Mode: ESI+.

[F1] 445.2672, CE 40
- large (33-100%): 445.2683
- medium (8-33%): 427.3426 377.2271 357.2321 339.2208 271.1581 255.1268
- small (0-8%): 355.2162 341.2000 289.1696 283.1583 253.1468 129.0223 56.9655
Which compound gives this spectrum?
Best ion formula, uncertain: C23H38N2NaO5+. This ion alone may not settle the call. The spectrum may be mixed. tR 377 s.

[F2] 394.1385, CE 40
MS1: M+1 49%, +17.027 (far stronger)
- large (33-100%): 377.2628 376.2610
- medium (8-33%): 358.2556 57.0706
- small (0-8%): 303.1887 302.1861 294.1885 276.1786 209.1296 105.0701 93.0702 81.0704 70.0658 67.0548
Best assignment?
Small ions: 70.0658 C4H8N+, 57.0706 C4H9+. Formula: undetermined. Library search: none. tR 384 s.

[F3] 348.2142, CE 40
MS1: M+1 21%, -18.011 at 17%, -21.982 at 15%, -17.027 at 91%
- large (33-100%): 348.2174 [C18H31NNaO4+ (precursor)]
- small (0-8%): 331.1870 300.9778 225.1094 [C10H18NaO4+] 145.1007 [C11H13+] 119.0855 [C9H11+] 109.1012 [C8H13+] 105.0703 [C8H9+] 95.0860 [C7H11+] 93.0704 [C7H9+] 81.0704 [C6H9+] 79.0545 [C6H7+] 67.0547 [C5H7+] 55.0549 [C4H7+]
Identity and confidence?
Ion formula C18H31NNaO4+; adduct and structure open. Class: Carboxylic acids and derivatives. This ion alone may not settle the call. tR 377 s.

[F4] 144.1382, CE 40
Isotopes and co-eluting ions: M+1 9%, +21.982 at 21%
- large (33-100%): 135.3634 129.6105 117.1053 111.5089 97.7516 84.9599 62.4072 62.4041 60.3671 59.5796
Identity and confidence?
Best ion formula, uncertain: C8H18NO+. A better scan would help confirm this. Some main peaks are unassigned, so the spectrum may be mixed. tR 377 s.

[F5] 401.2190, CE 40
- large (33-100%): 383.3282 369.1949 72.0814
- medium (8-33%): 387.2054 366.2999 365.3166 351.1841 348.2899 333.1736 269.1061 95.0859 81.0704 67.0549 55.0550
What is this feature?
Mass differences fit CH4O to 369.1949. Small ions: 95.0859 C7H11+, 81.0704 C6H9+, 72.0814 C4H10N+, 67.0549 C5H7+, 55.0550 C4H7+. Formula: undetermined. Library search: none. The spectrum may be mixed. tR 380 s.

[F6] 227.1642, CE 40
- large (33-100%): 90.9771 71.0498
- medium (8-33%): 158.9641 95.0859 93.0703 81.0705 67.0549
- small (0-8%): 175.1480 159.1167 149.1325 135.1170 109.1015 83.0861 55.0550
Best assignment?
Ion formula C13H23O3+; adduct and structure open. This ion alone may not settle the call. The spectrum may be mixed. tR 380 s.

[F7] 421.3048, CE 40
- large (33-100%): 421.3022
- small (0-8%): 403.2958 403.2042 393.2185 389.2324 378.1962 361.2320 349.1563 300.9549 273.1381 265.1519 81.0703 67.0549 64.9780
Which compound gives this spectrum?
Small ions: 81.0703 C6H9+, 67.0549 C5H7+. Formula: undetermined. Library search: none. The spectrum may be mixed. tR 379 s.

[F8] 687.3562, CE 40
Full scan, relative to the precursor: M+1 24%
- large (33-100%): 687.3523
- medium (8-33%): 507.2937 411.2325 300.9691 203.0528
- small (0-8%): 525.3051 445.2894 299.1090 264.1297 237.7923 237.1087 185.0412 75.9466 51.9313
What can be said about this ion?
Mass differences fit C6H10O5 to 525.3051, C6H12O6 to 507.2937. Formula: undetermined. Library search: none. tR 389 s.

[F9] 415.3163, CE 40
- large (33-100%): 415.3203 [C22H43N2O5+ (precursor)] 397.3062 [C22H41N2O4+] 397.2532 118.0863 [C5H12NO2+] 86.0606 [C4H8NO+] 74.0607 [C3H8NO+] 70.0658 [C4H8N+]
- medium (8-33%): 379.2961 [C22H39N2O3+] 350.2682 [C21H36NO3+] 119.0853 [C9H11+] 105.0702 [C8H9+] 93.0703 [C7H9+] 81.0705 [C6H9+] 58.0658 [C3H8N+]
Which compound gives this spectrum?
Best ion formula, uncertain: C22H43N2O5+. The spectrum may be mixed. tR 381 s.

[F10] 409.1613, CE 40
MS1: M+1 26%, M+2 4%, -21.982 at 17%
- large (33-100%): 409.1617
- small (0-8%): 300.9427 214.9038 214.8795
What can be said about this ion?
Ion formula C22H26NaO6+; adduct and structure open. This ion alone may not settle the call. tR 384 s.

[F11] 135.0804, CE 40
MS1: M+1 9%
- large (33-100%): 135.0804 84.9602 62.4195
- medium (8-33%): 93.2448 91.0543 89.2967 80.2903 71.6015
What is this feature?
Best ion formula, uncertain: C9H11O+. Some main peaks are unassigned, so the spectrum may be mixed. tR 382 s.

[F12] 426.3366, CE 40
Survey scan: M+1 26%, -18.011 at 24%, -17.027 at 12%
- large (33-100%): 426.3369 [C28H44NO2+ (precursor)]
- medium (8-33%): 408.3259 [C28H42NO+] 395.2405
- small (0-8%): 409.3317 394.2256 390.3168 [C28H40N+] 300.9503 274.1806 [C17H24NO2+] 256.1700 [C17H22NO+] 238.1601 [C17H20N+] 174.1280 [C12H16N+] 95.0858 [C7H11+] 81.0702 [C6H9+] 64.9778
What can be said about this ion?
Best ion formula, uncertain: C28H44NO2+. tR 379 s.

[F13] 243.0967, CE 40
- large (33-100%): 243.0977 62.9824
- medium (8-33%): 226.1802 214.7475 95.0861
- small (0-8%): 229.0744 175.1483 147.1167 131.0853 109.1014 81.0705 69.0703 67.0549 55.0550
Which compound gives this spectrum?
Small ions: 81.0705 C6H9+, 67.0549 C5H7+. Formula: undetermined. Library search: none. The spectrum may be mixed. tR 379 s.

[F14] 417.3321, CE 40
- large (33-100%): 417.3335 [C22H45N2O5+ (precursor)] 399.3210 [C22H43N2O4+] 70.0658 [C4H8N+]
- medium (8-33%): 400.3233 399.2628 381.3110 [C22H41N2O3+] 334.2737 [C21H36NO2+] 95.0860 [C7H11+] 88.0762 [C4H10NO+] 81.0705 [C6H9+] 67.0549 [C5H7+] 58.0659 [C3H8N+]
- small (0-8%): 316.2632 [C21H34NO+] 93.0703 [C7H9+]
Identity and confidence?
Best ion formula, uncertain: C22H45N2O5+. This ion alone may not settle the call. The spectrum may be mixed. tR 380 s.

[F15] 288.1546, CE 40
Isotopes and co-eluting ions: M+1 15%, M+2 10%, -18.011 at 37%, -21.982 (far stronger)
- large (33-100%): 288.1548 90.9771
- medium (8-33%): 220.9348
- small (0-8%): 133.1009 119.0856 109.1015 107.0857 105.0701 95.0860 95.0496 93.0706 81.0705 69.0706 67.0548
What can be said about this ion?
Small ions: 133.1009 C10H13+, 119.0856 C9H11+, 109.1015 C8H13+, 107.0857 C8H11+, 105.0701 C8H9+, 95.0860 C7H11+, 95.0496 C6H7O+, 93.0706 C7H9+, 81.0705 C6H9+, 69.0706 C5H9+, 67.0548 C5H7+. Formula: undetermined. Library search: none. tR 378 s.

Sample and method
Source: Triticum aestivum
MS platform: Thermo Q Exactive HF-X Orbitrap
This injection: extract: 80% methanol; strain: Zhoumai 22; material: grain; method: positive polarity, C18; chromatography: Reversed phase; Thermo Hypersil GOLD C18 (100 x 2.1mm, 1.9um); cultivar: ZM22
Title: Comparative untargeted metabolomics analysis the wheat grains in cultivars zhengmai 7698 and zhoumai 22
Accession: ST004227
